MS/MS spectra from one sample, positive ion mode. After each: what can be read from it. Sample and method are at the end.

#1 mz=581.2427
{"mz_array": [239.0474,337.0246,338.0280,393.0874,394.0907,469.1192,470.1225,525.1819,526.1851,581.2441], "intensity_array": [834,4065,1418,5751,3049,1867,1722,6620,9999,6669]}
Losses from the precursor: C4H8 to 525.1819. Formula: undetermined. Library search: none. Retention 479 s.

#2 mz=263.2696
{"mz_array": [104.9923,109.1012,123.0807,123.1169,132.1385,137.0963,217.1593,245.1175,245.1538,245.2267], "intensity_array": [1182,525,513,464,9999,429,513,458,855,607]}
Best ion formula, uncertain: C14H35N2O2+. Retention 513 s.
Fragment ions: 132.1385 C7H18NO+; 123.1169 C9H15+; 109.1012 C8H13+

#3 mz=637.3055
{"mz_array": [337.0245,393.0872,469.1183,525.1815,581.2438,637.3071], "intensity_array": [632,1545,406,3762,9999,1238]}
Best ion formula, uncertain: C33H51O8P2+. This ion alone may not settle the call. Retention 483 s.
Fragment ions: 637.3071 C33H51O8P2+ (precursor); 581.2438 C29H43O8P2+ loss of C4H8; 525.1815 C25H35O8P2+; 469.1183 C21H27O8P2+; 393.0872 C15H23O8P2+; 337.0245 C11H15O8P2+

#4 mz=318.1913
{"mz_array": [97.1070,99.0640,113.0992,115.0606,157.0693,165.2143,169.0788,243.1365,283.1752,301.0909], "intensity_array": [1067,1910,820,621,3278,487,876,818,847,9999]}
Composition C15H28NO6+; not identified further. This scan alone may not settle the call. Much of the strong signal is not assigned to this ion. Retention 526 s.

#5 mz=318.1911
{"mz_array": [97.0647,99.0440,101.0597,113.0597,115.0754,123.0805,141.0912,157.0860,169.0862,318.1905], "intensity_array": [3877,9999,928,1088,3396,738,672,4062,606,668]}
Likely formula C15H24O6 ([M+NH4]+, ion C15H28NO6+). Retention 517 s.
Fragment ions: 318.1905 C15H28NO6+ (precursor); 169.0862 C9H13O3+; 157.0860 C8H13O3+; 141.0912 C8H13O2+; 123.0805 C8H11O+; 115.0754 C6H11O2+; 113.0597 C6H9O2+; 101.0597 C5H9O2+; 99.0440 C5H7O2+; 97.0647 C6H9O+
Possible structures for C15H24O6 [M+NH4]+ (probability): CC=COC1C(C2COC(C)(C)O2)OC2OC(C)(C)OC21 11%; not listed 89%

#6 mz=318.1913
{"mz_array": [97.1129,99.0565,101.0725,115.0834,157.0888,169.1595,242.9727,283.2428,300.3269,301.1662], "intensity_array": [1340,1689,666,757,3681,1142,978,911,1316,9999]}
Composition C15H28NO6+; not identified further. This scan alone may not settle the call. Retention 491 s.
Fragment ions: 301.1662 C15H25O6+ loss of NH3; 169.1595 C11H21O+; 157.0888 C11H11N+•

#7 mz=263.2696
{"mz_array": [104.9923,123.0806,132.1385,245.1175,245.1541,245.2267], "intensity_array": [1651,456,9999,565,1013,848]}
Best ion formula, uncertain: C14H35N2O2+. Retention 521 s.
Fragment ions: 132.1385 C7H18NO+

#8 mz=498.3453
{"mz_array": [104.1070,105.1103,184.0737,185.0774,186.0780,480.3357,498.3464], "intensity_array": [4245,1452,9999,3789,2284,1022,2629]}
Best ion formula, uncertain: C24H51NO7P+. What was isolated is the M+2 isotope of that ion. Retention 459 s.

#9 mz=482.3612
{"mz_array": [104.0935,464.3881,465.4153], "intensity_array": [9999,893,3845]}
Composition C24H53NO6P+; not identified further. This scan alone may not settle the call. Much of the strong signal is not assigned to this ion. Retention 502 s.

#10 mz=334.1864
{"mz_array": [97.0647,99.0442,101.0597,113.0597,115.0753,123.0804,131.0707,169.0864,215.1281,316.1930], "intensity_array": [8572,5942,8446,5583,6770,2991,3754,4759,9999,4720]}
Best ion formula, uncertain: C15H28NO7+. This spectrum alone may not be enough to confirm it. Retention 502 s.
Fragment ions: 215.1281 C11H19O4+; 169.0864 C9H13O3+; 131.0707 C6H11O3+; 123.0804 C8H11O+; 115.0753 C6H11O2+; 113.0597 C6H9O2+; 101.0597 C5H9O2+; 99.0442 C5H7O2+; 97.0647 C6H9O+

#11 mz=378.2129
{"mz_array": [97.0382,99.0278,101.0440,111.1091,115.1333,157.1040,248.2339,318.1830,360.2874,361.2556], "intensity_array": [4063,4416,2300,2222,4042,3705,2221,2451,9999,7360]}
Best ion formula, uncertain: C17H32NO8+. This scan alone may not settle the call. Retention 524 s.

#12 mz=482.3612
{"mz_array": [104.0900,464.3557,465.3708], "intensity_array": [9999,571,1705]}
Composition C24H53NO6P+; not identified further. This scan alone may not settle the call. Retention 494 s.

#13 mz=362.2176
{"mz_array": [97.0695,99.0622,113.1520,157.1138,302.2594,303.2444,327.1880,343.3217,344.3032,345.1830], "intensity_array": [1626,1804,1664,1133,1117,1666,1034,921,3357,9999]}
Composition C17H32NO7+; not identified further. This scan alone may not settle the call. Retention 504 s.

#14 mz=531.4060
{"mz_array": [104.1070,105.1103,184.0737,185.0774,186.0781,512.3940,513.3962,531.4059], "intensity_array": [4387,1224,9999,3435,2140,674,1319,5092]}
Losses from the precursor: H2O to 513.3962. Small ions: 104.1070 C5H14NO+. Often a marker: 104.1070 (choline); isomers are possible. Formula: undetermined. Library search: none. Retention 465 s.

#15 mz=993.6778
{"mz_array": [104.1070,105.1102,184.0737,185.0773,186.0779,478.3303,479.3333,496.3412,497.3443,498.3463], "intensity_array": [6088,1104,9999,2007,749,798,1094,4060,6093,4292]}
Best ion formula, uncertain: C48H101N2O14P2+. What was isolated is the M+2 isotope of that ion. Retention 453 s.

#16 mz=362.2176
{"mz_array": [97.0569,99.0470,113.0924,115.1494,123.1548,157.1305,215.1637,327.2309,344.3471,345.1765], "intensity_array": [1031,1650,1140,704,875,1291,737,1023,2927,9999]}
Composition C17H32NO7+; not identified further. This scan alone may not settle the call. Retention 519 s.

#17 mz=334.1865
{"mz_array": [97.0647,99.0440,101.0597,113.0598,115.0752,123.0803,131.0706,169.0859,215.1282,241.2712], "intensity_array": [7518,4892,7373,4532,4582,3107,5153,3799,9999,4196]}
Likely formula C15H24O7 ([M+NH4]+, ion C15H28NO7+). This scan alone may not settle the call. Retention 489 s.
Fragment ions: 215.1282 C11H19O4+; 169.0859 C9H13O3+; 131.0706 C6H11O3+; 123.0803 C8H11O+; 115.0752 C6H11O2+; 113.0598 C6H9O2+; 101.0597 C5H9O2+; 99.0440 C5H7O2+; 97.0647 C6H9O+

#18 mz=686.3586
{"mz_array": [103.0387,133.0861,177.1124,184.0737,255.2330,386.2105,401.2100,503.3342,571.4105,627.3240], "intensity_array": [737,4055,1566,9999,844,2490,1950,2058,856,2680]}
Small ions: 133.0861 C6H13O3+, 103.0387 C4H7O3+. Often a marker: 133.0861 (polyethylene glycol unit); isomers are possible. Formula: undetermined. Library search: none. Retention 499 s.

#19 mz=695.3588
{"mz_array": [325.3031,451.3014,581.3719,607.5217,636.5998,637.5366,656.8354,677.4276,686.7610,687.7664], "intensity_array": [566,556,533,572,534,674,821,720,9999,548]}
Best ion formula, uncertain: C35H57N2O8P2+. This ion alone may not settle the call. Much of the strong signal is not assigned to this ion. Retention 476 s.

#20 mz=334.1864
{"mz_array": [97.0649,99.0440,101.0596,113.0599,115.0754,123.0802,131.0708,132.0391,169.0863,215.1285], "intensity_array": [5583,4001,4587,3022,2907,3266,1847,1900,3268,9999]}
Composition C15H28NO7+; not identified further. This scan alone may not settle the call. Retention 474 s.
Fragment ions: 215.1285 C11H19O4+; 169.0863 C9H13O3+; 131.0708 C6H11O3+; 123.0802 C8H11O+; 115.0754 C6H11O2+; 113.0599 C6H9O2+; 101.0596 C5H9O2+; 99.0440 C5H7O2+; 97.0649 C6H9O+

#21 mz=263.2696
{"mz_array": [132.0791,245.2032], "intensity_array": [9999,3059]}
Best ion formula, uncertain: C14H35N2O2+. This scan alone may not settle the call. Much of the strong signal is not assigned to this ion. Retention 522 s.

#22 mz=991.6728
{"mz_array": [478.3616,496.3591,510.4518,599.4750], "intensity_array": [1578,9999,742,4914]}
Composition C48H101N2O14P2+; not identified further. This scan alone may not settle the call. Retention 462 s.
Fragment ions: 599.4750 C30H68N2O7P+; 510.4518 C31H60NO4+; 496.3591 C35H46NO+

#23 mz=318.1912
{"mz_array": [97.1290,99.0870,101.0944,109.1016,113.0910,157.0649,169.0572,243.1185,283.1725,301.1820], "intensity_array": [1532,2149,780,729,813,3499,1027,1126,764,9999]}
Best ion formula, uncertain: C15H28NO6+. This scan alone may not settle the call. Retention 506 s.

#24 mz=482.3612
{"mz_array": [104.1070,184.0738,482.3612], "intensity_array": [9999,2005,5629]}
Probably LPC O-16:0, C24H52NO6P, as [M+H]+. Retention 501 s.
Fragment ions: 482.3612 C24H53NO6P+ (precursor); 184.0738 C5H15NO4P+; 104.1070 C5H14NO+

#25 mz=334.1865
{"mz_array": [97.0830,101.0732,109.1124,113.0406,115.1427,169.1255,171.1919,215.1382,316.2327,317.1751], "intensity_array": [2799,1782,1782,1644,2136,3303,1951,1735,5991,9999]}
Best ion formula, uncertain: C15H28NO7+. This scan alone may not settle the call. Retention 490 s.

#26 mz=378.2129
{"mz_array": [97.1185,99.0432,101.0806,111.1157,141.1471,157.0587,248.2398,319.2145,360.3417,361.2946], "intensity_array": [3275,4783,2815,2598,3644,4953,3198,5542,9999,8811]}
Best ion formula, uncertain: C17H32NO8+. This scan alone may not settle the call. Retention 517 s.

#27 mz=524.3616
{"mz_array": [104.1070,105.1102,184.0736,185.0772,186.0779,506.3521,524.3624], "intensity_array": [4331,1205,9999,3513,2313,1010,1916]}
Composition C26H53NO7P+; not identified further. What was isolated is the M+2 isotope of that ion. Retention 467 s.

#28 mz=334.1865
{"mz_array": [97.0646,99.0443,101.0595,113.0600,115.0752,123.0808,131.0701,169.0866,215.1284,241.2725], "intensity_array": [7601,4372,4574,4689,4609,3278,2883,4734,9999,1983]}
Best ion formula, uncertain: C15H28NO7+. This spectrum alone may not be enough to confirm it. Retention 524 s.
Fragment ions: 215.1284 C11H19O4+; 169.0866 C9H13O3+; 131.0701 C6H11O3+; 123.0808 C8H11O+; 115.0752 C6H11O2+; 113.0600 C6H9O2+; 101.0595 C5H9O2+; 99.0443 C5H7O2+; 97.0646 C6H9O+

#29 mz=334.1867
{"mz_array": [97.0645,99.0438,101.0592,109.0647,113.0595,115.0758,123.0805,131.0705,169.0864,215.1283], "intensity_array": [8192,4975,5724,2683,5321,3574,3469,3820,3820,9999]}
Best ion formula, uncertain: C15H28NO7+. This spectrum alone may not be enough to confirm it. Retention 516 s.
Fragment ions: 215.1283 C11H19O4+; 169.0864 C9H13O3+; 131.0705 C6H11O3+; 123.0805 C8H11O+; 115.0758 C6H11O2+; 113.0595 C6H9O2+; 109.0647 C7H9O+; 101.0592 C5H9O2+; 99.0438 C5H7O2+; 97.0645 C6H9O+

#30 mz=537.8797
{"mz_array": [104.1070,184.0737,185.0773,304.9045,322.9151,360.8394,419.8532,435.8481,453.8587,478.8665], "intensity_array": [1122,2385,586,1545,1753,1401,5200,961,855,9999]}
Likely inorganic or metal-containing ion. Retention 511 s.

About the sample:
Sample origin: Homo sapiens
Acquired on: LTQ Velos ETD
Material: blood plasma
Method: LC-MS/MS lipidomics positive mode
Clinical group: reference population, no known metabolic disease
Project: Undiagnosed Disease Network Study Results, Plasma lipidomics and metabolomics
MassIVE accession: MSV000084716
